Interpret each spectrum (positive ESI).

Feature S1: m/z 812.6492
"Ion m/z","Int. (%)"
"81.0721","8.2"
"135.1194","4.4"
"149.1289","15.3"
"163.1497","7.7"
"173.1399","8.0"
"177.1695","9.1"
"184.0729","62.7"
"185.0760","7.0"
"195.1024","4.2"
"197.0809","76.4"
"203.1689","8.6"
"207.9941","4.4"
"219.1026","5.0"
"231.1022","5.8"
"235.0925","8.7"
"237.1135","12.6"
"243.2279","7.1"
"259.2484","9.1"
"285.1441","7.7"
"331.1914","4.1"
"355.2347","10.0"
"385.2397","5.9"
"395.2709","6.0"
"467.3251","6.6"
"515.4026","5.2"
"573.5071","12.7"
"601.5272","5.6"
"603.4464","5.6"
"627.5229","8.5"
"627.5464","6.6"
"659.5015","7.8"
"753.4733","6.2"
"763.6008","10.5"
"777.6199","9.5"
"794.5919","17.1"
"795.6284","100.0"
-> Best ion formula, uncertain: C47H91NO7P+. Elutes at 574 s.
Assigned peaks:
184.0729: C5H15NO4P+
195.1024: C11H15O3+
197.0809: C10H13O4+
219.1026: C13H15O3+
231.1022: C14H15O3+
237.1135: C13H17O4+
331.1914: C20H27O4+
627.5464: C38H76O4P+ (C9H15NO3 lost)
659.5015: C37H72O7P+ (C10H19N lost)
763.6008: C46H84O6P+ (CH7NO lost)
777.6199: C47H86O6P+ (H2O + NH3 lost)
795.6284: C47H88O7P+ (NH3 lost)

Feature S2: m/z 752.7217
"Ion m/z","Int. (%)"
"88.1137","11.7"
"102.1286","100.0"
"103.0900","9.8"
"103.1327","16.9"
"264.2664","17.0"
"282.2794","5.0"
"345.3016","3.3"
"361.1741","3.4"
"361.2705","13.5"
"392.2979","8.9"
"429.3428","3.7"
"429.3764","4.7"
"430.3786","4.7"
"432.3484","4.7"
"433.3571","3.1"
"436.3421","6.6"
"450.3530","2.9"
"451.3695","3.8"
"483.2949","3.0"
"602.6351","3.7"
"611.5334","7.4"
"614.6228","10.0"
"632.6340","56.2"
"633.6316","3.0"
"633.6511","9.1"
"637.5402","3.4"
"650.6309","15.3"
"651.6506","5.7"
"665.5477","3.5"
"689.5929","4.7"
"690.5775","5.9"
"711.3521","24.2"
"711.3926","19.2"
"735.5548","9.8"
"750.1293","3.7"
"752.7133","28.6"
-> Ranked ion formulas (unconfirmed): C51H94NO2+ 0.26. Small ions: 102.1286 C6H16N+. Elutes at 538 s.

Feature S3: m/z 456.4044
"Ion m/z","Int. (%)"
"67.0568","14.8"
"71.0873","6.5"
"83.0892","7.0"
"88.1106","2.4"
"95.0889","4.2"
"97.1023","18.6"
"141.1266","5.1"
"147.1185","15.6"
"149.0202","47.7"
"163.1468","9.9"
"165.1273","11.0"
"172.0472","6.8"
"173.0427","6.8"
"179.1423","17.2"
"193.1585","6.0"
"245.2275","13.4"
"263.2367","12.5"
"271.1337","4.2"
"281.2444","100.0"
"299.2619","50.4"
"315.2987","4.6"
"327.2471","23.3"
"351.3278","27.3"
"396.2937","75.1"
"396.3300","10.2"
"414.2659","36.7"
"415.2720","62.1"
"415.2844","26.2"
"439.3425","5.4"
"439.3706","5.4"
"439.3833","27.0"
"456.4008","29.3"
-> Best ion formula, uncertain: C27H54NO4+. This scan alone may not settle the call. Much of the strong signal is not assigned to this ion. Elutes at 254 s.

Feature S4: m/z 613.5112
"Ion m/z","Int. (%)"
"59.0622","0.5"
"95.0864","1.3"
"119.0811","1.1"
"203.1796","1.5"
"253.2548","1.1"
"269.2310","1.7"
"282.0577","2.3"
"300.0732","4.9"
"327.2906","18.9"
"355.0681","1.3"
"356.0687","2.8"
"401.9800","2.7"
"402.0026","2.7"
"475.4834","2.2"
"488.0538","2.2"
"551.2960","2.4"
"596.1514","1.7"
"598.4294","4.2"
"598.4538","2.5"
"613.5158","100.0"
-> Small ions: 119.0811 C4H11N2O2+, 95.0864 C7H11+. Elutes at 339 s.

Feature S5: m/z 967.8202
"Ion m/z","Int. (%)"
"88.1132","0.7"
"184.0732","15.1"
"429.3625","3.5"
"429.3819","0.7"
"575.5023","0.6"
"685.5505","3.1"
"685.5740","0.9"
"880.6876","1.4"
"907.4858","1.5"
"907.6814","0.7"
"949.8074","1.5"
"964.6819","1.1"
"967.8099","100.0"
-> Best ion formula, uncertain: C57H112N2O7P+. This scan alone may not settle the call. Elutes at 549 s.
Assigned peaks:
184.0732: C5H15NO4P+
685.5505: C40H78O6P+
949.8074: C57H110N2O6P+ (H2O lost)
967.8099: precursor

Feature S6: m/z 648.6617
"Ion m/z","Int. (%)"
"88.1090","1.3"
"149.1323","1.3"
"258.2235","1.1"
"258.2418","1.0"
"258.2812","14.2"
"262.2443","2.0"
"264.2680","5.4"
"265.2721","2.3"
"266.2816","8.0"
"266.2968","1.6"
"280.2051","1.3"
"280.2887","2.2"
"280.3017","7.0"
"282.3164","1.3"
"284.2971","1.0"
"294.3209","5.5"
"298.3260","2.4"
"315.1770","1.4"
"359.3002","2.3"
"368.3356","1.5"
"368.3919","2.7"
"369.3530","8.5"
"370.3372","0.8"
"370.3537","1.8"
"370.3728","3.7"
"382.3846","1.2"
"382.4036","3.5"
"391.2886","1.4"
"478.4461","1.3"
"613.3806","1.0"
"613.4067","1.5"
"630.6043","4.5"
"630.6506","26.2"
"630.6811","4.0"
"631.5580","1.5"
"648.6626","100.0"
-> Best ion formula, uncertain: C43H86NO2+. Elutes at 553 s.

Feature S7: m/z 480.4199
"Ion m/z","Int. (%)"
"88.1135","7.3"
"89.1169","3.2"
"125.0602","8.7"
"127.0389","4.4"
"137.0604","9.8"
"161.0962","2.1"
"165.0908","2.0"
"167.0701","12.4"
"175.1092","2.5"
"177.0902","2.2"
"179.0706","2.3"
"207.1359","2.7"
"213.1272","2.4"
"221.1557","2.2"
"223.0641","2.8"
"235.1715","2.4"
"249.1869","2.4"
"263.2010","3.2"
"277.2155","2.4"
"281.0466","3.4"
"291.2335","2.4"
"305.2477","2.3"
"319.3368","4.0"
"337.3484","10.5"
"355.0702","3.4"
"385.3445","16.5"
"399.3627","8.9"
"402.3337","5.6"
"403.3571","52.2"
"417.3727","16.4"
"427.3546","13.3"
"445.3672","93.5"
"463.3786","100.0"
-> Small ions: 137.0604 C8H9O2+, 125.0602 C7H9O2+. Elutes at 296 s.

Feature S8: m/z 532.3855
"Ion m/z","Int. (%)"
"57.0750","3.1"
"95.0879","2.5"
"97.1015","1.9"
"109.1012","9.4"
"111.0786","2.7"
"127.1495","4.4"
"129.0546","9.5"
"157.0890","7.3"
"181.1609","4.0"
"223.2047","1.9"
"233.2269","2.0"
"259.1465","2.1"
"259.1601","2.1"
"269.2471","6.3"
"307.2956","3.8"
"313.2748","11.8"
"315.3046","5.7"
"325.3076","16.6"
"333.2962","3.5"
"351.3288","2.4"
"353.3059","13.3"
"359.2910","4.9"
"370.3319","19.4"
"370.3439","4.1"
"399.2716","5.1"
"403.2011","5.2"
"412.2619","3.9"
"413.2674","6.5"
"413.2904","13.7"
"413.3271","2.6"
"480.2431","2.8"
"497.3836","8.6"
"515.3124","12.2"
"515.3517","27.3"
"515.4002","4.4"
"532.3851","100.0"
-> Small ions: 109.1012 C8H13+, 97.1015 C7H13+. Elutes at 244 s.

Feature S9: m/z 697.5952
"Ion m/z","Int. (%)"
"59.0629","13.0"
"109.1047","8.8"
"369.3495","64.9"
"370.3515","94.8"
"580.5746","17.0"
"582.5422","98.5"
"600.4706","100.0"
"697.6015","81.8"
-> Best ion formula, uncertain: C45H78NO4+. What was isolated is the M+1 isotope of that ion. Elutes at 490 s.

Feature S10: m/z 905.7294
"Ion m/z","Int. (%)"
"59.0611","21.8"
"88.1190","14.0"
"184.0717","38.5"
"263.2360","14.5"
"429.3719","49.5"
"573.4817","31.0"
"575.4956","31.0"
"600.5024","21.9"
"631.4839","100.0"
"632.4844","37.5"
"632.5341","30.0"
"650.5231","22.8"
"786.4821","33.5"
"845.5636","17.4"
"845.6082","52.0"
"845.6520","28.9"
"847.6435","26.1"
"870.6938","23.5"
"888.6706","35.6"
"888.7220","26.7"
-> Precursor loses H2O + NH3 to 870.6938. Small ions: 59.0611 C2H7N2+. Elutes at 577 s.

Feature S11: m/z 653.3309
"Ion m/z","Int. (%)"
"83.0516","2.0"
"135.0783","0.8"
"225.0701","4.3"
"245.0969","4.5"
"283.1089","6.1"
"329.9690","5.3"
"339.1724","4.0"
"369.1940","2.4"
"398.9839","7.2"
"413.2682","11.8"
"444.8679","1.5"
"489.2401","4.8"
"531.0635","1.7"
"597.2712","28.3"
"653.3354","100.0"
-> Tentatively Remikiren, CC(C)(C)S(=O)(=O)CC(Cc1ccccc1)C(=O)NC(Cc1cnc[nH]1)C(=O)NC(CC1CCCCC1)C(O)C(O)C1CC1 (C33H50N4O6S, [M+Na]+). Elutes at 266 s.
Structure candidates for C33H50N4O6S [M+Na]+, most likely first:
Remikiren, CC(C)(C)S(=O)(=O)CC(Cc1ccccc1)C(=O)NC(Cc1cnc[nH]1)C(=O)NC(CC1CCCCC1)C(O)C(O)C1CC1, p=52%
something else, p=48%
Assigned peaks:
597.2712: C29H42N4NaO6S+ (C4H8 lost)
653.3354: precursor

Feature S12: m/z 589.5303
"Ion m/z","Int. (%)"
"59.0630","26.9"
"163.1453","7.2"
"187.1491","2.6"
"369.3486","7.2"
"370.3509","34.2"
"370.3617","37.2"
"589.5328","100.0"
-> Best ion formula, uncertain: C37H69N2O3+. This ion alone may not settle the call. Elutes at 499 s.

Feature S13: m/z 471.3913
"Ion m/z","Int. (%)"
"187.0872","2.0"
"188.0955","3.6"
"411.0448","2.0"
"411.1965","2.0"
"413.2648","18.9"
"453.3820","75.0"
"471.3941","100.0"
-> Ranked ion formulas (unconfirmed): C30H51N2O2+ 0.87. Top candidate: [M+H]+ of C30H50N2O2. Precursor loses H2O to 453.3820. Elutes at 265 s.

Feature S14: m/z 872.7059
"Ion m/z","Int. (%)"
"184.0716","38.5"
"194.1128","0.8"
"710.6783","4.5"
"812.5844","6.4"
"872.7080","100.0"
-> Best ion formula, uncertain: C50H99NO8P+. Elutes at 531 s.

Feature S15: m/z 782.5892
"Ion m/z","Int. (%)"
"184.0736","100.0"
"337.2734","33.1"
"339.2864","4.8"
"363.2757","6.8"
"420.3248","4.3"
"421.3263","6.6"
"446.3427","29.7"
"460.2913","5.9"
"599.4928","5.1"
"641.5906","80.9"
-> A weak lead: PE O-40:5, C45H82NO7P, [M+H]+. What was isolated is the M+2 isotope of that ion. Elutes at 474 s.

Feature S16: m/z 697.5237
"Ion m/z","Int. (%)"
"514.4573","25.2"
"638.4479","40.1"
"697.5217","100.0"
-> The ion is C37H75N2NaO6P+. Elutes at 307 s.

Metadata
Organism or sample type: Homo sapiens
Study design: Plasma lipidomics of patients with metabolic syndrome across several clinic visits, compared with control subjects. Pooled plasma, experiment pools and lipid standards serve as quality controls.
This injection: clinical group: metabolic syndrome; time: visit 3; material: plasma
Project: Metabolomics Workbench ST000663 - GNPS - Metabolic Syndrome Plasma Lipidomics
Keywords: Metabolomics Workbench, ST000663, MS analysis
